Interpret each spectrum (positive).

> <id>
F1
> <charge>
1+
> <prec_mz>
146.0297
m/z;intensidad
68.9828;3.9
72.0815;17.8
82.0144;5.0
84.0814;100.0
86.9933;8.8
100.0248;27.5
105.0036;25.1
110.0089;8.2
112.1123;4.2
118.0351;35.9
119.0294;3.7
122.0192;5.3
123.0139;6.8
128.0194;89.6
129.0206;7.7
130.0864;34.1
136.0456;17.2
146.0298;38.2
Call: Likely magnesium adduct ion: MgC3H8NO4+. Elutes at 0.2 min.

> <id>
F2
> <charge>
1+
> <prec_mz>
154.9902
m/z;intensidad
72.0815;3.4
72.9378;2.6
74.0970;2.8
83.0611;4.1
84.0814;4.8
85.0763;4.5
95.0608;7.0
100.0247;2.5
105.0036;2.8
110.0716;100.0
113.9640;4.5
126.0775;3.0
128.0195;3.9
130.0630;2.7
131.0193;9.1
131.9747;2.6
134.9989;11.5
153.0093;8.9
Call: Likely inorganic or metal-containing ion. This scan alone may not settle the call. Elutes at 0.2 min.

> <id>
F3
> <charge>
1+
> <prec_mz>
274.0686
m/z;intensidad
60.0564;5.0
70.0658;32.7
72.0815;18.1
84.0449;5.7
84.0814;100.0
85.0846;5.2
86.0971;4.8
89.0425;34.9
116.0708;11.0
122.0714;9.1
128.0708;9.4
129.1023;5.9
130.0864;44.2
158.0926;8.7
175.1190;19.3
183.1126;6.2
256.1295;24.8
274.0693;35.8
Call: Low-mass fragments fit 130.0864 C6H12NO2+, 84.0814 C5H10N+, 70.0658 C4H8N+. Often a marker: 84.0814 (lysine or pipecolate immonium), 70.0658 (proline immonium); isomers are possible. No formula scored well. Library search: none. Elutes at 0.3 min.

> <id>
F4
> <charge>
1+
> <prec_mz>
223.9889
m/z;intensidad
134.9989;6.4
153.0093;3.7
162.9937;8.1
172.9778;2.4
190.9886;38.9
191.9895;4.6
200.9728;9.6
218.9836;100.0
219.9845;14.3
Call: Likely metal adduct ion. Elutes at 0.2 min.

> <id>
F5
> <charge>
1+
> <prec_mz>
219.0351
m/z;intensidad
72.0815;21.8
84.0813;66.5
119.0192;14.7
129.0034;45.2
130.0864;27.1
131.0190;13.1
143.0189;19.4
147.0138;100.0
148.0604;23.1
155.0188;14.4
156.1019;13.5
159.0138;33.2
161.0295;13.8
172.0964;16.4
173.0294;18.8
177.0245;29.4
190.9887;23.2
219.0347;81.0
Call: Neutral losses: C2H2O to 177.0245, CH2O2 to 173.0294, C2H4O2 to 159.0138, CH2O2 + H2O to 155.0188. No formula scored well. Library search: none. Elutes at 0.3 min.

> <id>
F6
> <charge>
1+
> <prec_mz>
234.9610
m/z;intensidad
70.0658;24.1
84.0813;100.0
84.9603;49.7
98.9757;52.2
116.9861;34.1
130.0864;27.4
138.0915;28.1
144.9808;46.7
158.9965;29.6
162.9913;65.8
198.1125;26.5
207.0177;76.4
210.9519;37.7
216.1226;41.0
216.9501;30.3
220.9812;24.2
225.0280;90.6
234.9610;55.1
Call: Likely inorganic or metal-containing ion. This scan alone may not settle the call. Elutes at 0.3 min.

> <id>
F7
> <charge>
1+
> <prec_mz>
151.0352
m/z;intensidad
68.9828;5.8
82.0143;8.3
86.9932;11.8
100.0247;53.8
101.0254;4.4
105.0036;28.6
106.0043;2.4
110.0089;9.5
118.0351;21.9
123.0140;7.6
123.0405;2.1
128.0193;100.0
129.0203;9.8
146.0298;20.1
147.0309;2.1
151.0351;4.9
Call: Likely magnesium adduct ion: MgC5H7N2O2+. Elutes at 0.2 min.

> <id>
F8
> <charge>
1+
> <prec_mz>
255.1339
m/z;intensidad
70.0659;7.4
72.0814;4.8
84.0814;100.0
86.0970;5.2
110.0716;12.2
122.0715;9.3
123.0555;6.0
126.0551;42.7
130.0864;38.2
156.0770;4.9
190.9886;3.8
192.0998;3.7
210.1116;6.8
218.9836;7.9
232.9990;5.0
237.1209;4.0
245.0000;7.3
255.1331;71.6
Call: Ion C12H19N2O4+, likely [M+H]+ of C12H18N2O4; structure open. Class: Carboxylic acids and derivatives. Elutes at 0.3 min.
Possible structures for C12H18N2O4 [M+H]+ (probability): 0.08 Pyridosine, Cc1cc(=O)c(O)cn1CCCCC(N)C(=O)O; 0.06 Furosine, NC(CCCCNCC(=O)c1ccco1)C(=O)O; 0.86 other

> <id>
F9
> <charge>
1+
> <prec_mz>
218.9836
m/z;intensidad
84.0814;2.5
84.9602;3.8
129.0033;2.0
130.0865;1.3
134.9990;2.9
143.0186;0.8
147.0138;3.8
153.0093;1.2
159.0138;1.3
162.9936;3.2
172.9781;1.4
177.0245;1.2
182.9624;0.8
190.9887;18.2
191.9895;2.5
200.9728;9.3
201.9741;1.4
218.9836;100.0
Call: Likely inorganic or metal-containing ion. This scan alone may not settle the call. Elutes at 0.2 min.

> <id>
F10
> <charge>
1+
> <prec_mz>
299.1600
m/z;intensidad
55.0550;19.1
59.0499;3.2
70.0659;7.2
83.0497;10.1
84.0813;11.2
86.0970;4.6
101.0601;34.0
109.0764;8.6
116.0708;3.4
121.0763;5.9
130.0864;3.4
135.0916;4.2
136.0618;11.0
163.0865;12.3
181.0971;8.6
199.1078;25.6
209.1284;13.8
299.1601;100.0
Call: Low-mass fragments fit 136.0618 C5H6N5+, 101.0601 C5H9O2+, 84.0813 C5H10N+. Often a marker: 136.0618 (protonated adenine), 84.0813 (lysine or pipecolate immonium); isomers are possible. No formula scored well. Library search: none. Elutes at 0.3 min.

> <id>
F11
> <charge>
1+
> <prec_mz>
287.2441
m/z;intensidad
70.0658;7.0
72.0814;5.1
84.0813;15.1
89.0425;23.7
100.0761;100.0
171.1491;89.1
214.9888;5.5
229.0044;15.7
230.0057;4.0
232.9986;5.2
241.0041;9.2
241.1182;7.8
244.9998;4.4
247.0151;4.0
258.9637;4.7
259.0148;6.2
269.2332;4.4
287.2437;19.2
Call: [M+H]+ of C14H30N4O2; best candidate, uncertain: N1,N12-Diacetylspermine, CC(=O)NCCCNCCCCNCCCNC(C)=O. Elutes at 0.3 min.
Possible structures for C14H30N4O2 [M+H]+ (probability): 0.65 N1,N12-Diacetylspermine, CC(=O)NCCCNCCCCNCCCNC(C)=O; 0.35 other

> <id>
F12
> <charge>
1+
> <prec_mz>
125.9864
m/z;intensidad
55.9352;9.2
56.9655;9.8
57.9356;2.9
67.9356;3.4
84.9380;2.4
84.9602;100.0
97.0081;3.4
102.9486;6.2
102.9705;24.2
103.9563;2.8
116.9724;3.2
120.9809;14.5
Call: Likely calcium adduct ion: CaC3H4NO2+. Elutes at 0.1 min.

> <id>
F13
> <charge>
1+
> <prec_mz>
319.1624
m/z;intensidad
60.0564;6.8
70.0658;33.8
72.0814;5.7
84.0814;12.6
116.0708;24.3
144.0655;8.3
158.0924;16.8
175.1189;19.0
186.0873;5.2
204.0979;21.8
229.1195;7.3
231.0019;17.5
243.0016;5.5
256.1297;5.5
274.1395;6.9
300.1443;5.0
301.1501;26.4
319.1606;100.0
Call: Ion C12H23N4O6+, likely [M+H]+ of C12H22N4O6; structure open. Class: Carboxylic acids and derivatives. Elutes at 0.3 min.
Possible structures for C12H22N4O6 [M+H]+ (probability): 0.32 Imidazolone A, NC(CCCN=C1NC(=O)C(CC(O)C(O)CO)N1)C(=O)O; 0.09 NC1=NC(CC(O)C(O)CO)C(=O)N1CCCC(N)C(=O)O; 0.07 N=C1NC(=O)C(CC(O)C(O)CO)N1CCCC(N)C(=O)O; 0.04 CC1(O)NC(=NCCCC(N)C(=O)O)NC(C)(C(=O)O)C1O; 0.48 other

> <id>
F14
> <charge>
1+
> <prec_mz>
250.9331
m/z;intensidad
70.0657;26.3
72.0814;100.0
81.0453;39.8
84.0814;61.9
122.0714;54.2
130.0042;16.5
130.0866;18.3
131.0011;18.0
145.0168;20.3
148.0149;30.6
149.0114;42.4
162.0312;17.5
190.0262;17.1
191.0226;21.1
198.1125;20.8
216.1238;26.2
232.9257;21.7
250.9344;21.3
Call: No formula scored well. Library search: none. Elutes at 0.2 min.

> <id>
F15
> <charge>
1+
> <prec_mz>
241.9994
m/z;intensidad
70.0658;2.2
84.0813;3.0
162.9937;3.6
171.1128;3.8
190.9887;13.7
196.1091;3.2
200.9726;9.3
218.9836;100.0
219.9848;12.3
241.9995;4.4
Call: Likely inorganic or metal-containing ion. Elutes at 0.3 min.

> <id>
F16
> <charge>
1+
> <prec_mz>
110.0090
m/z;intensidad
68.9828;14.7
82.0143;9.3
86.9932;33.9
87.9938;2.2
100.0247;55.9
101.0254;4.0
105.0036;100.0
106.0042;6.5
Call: Likely magnesium adduct ion: MgC3H4NO2+. Elutes at 0.2 min.

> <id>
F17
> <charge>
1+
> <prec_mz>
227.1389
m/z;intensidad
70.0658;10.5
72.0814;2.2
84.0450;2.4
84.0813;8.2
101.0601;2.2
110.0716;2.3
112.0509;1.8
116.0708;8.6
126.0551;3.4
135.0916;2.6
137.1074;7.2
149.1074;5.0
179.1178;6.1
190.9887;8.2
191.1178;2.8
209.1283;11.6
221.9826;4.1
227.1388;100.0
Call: Neutral losses: H2O to 209.1283, 2 H2O to 191.1178. Ion C11H19N2O3+, likely [M+H]+ of C11H18N2O3; structure open. This scan alone may not settle the call. Elutes at 0.3 min.

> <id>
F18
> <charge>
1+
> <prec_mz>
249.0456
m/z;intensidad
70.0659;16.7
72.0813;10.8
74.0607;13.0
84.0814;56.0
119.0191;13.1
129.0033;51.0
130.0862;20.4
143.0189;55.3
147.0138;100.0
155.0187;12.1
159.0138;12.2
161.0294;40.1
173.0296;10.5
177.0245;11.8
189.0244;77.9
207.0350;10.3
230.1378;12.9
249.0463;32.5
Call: Neutral losses: C2H2O to 207.0350, C2H4O2 to 189.0244. Candidate ion formulas, none certain: C9H14ClN2O2S+ (61% of fragment height); C8H14N2O3PS+ (68% of fragment height). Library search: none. Elutes at 0.3 min.

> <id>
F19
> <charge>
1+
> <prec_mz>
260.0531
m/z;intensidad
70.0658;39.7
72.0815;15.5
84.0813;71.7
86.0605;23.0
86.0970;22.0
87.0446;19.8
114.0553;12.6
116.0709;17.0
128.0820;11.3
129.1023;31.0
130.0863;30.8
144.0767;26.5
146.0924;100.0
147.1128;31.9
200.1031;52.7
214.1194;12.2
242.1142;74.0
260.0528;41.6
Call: Best ion formula, uncertain: C6H15NO8P+. The call may need more than this one scan. Elutes at 0.3 min.

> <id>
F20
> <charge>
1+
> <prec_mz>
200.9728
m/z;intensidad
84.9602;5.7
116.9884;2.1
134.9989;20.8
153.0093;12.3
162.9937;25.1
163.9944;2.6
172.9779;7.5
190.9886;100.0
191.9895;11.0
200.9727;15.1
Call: Likely calcium adduct ion: CaC8H3NO3+. Elutes at 0.2 min.

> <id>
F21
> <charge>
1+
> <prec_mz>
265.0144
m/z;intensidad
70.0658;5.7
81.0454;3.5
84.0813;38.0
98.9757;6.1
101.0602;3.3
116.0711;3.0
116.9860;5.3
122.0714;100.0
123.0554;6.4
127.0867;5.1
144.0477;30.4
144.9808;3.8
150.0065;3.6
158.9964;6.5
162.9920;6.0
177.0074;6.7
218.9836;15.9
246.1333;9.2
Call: Low-mass fragments fit 123.0554 C6H7N2O+, 70.0658 C4H8N+. No formula scored well. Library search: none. Elutes at 0.3 min.

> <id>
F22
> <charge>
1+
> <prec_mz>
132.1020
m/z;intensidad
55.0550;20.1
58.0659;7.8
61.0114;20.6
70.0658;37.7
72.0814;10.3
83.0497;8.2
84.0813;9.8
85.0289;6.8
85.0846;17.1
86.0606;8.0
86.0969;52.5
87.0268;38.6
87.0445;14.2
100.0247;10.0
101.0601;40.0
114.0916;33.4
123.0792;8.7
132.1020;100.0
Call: Neutral losses: H2O to 114.0916, CH5N to 101.0601, C2H7N to 87.0445, CH2O2 to 86.0969. Ion C6H14NO2+, likely [M+H]+ of C6H13NO2; structure open. Elutes at 0.3 min.

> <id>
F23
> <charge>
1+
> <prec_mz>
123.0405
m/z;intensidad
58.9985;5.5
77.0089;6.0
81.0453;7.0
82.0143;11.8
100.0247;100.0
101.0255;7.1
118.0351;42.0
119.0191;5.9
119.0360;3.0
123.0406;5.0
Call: Likely magnesium adduct ion: MgC4H7N2O+. Elutes at 0.3 min.

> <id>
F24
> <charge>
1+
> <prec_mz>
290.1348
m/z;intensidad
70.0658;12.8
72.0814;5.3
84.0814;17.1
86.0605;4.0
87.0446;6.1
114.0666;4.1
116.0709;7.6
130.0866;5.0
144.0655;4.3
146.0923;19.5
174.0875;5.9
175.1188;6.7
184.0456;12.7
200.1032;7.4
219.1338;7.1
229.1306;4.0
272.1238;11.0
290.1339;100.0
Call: Best ion formula, uncertain: C11H20N3O6+. This scan alone may not settle the call. Elutes at 0.3 min.

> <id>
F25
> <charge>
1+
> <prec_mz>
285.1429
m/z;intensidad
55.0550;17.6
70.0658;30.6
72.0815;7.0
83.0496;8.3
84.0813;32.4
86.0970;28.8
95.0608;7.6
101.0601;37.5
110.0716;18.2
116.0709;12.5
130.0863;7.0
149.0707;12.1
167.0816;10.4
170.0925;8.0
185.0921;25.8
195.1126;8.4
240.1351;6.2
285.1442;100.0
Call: Best ion formula, uncertain: C13H21N2O5+. Elutes at 0.3 min.

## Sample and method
Organism: Rattus norvegicus
Instrument: Q Exactive
Strain: Sprague Dawley
Extract: methanol-water methanol-water (1:1)
Latitude and longitude as deposited: 42.06 N, 87.67 W
Material: feces
Treatment: prebiotic diet (GOS and polydextrose)
Time: time point 1
Method: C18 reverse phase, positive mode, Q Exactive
Title: ONR Primary - Stool and Plasma
